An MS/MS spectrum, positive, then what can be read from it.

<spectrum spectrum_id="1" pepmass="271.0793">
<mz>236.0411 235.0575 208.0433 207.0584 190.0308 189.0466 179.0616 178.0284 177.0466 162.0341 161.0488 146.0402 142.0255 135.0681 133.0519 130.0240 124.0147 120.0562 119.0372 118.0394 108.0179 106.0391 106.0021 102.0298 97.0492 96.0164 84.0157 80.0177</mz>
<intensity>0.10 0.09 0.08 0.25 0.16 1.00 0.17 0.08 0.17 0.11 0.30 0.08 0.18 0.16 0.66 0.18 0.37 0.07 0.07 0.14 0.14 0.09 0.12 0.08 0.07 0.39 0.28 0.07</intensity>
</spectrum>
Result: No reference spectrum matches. Formula: undetermined. Low-mass fragments fit 118.0394 C6H4N3+, 106.0391 C5H4N3+. RT 0.5 min.

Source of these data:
Organism: Leucoagaricus atrodisca
Acquired on: impact HD
Study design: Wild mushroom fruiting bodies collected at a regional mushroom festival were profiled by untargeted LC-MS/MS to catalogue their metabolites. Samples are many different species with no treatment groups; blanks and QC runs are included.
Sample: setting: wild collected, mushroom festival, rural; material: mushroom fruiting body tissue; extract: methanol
Title: Mount Pisgah Mushrooms 2019 Samples
Keywords: Mushrooms, Mount Pisgah
